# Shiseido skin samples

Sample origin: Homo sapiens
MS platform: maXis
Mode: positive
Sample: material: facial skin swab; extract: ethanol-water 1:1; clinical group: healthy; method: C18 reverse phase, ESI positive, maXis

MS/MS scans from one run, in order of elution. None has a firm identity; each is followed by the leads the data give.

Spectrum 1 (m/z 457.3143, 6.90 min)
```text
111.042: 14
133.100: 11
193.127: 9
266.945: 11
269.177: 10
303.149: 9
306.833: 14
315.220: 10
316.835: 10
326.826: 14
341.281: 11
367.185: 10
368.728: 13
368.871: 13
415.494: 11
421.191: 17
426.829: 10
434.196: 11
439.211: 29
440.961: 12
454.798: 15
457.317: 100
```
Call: Composition C23H46NaO7+; not identified further. Another ion of the same compound would help confirm this. Much of the strong signal is not assigned to this ion.

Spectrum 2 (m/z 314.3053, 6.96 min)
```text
76.076: 9 "C3H10NO+"
77.076: 11
105.039: 9
176.115: 8
296.294: 14 "C19H38NO+"
297.281: 8 "C19H37O2+"
314.304: 100 "C19H40NO2+ precursor"
```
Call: C19H40NO2+; most likely C19H39NO2 as [M+H]+. No structure assigned. Confidence 0.89.
Candidates for C19H39NO2 [M+H]+, with the chance of each: 20% R-Palmitoyl-(2-methyl) Ethanolamide, CCCCCCCCCCCCCCCC(=O)NCC(C)O; 5% N-(3-hydroxypropyl)hexadecanamide, CCCCCCCCCCCCCCCC(=O)NCCCO; 75% other

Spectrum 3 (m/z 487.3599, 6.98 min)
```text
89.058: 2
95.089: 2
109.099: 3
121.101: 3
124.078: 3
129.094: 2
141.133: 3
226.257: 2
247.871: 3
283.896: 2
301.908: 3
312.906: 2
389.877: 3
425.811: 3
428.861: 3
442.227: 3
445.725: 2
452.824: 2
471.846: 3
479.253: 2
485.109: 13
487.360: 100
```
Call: Best ion formula, uncertain: C25H52NaO7+. Another ion of the same compound would help confirm this.

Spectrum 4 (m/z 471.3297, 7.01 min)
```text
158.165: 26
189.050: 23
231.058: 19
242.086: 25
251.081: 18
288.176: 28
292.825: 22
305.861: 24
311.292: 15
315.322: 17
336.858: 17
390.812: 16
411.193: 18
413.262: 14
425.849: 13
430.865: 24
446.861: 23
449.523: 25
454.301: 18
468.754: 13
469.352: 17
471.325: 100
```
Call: Composition C24H48NaO7+; not identified further. Another ion of the same compound would help confirm this. Much of the strong signal is not assigned to this ion.

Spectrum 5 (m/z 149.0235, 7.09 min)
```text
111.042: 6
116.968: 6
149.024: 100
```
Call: Best ion formula, uncertain: C8H5O3+. Possibly formed in the source.

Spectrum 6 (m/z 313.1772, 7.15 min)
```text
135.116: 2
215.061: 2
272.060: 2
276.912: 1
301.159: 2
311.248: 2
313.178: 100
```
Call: Composition C18H26NaO3+; not identified further. Another ion of the same compound would help confirm this.

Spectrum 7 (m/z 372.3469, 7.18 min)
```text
272.892: 3
296.294: 100 "C19H38NO+"
296.351: 3
297.298: 16
298.299: 3
331.219: 3
341.247: 3
359.768: 3
372.347: 37 "C22H46NO3+ precursor"
```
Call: [M+H]+ of C22H45NO3; a weak lead is N,N-bis(2-hydroxyethyl)octadecanamide, CCCCCCCCCCCCCCCCCC(=O)N(CCO)CCO or something close to it. Class: Fatty Acyls. A better scan would help confirm this. Confidence 0.70.
Candidates for C22H45NO3 [M+H]+, with the chance of each: 70% N,N-bis(2-hydroxyethyl)octadecanamide, CCCCCCCCCCCCCCCCCC(=O)N(CCO)CCO; 30% other

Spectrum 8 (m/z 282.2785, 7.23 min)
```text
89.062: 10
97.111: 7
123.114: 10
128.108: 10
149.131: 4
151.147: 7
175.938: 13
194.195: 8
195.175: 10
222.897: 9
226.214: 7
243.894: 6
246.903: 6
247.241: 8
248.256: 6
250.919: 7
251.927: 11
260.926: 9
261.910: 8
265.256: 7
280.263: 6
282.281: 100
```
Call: Composition C18H36NO+; not identified further. A better scan would help confirm this.

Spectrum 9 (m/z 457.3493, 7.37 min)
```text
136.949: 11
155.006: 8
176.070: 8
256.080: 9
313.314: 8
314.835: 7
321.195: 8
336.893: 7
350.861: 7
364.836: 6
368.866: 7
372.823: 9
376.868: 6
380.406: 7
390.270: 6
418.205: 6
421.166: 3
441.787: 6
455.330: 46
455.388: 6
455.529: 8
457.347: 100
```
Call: Best ion formula, uncertain: C26H49O6+. A better scan would help confirm this.

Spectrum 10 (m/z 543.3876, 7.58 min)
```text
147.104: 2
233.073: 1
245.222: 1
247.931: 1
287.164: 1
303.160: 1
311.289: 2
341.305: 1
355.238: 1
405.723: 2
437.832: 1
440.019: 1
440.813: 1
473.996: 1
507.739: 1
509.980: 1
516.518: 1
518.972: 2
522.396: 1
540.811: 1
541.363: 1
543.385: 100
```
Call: Composition C28H56NaO8+; not identified further. Another ion of the same compound would help confirm this.

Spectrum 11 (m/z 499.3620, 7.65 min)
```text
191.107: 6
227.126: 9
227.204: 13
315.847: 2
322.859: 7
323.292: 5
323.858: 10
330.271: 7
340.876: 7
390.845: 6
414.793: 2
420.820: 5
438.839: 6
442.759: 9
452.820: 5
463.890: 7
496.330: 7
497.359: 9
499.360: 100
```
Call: Composition C26H52NaO7+; not identified further. Another ion of the same compound would help confirm this.

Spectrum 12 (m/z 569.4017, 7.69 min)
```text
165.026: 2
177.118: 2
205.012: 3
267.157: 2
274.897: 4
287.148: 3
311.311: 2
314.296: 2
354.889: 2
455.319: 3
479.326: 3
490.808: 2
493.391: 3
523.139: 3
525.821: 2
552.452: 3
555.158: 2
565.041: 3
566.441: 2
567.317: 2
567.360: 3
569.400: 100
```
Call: Composition C30H58NaO8+; not identified further. Another ion of the same compound would help confirm this.

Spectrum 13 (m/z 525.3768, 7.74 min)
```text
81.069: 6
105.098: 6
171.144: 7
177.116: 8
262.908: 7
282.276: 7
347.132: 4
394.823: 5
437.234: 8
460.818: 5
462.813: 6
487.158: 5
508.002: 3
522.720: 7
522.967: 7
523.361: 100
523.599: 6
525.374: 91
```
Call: Composition C28H54NaO7+; not identified further. A better scan would help confirm this.

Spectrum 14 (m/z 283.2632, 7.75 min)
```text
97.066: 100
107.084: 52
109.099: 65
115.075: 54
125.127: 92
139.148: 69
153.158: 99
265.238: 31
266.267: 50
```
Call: C18H35O2+; most likely C18H34O2 as [M+H]+. No structure assigned.

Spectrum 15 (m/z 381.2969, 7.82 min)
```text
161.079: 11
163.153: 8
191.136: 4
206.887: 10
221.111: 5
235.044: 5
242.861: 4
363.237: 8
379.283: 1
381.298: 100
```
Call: Composition C21H42NaO4+; not identified further. Another ion of the same compound would help confirm this.
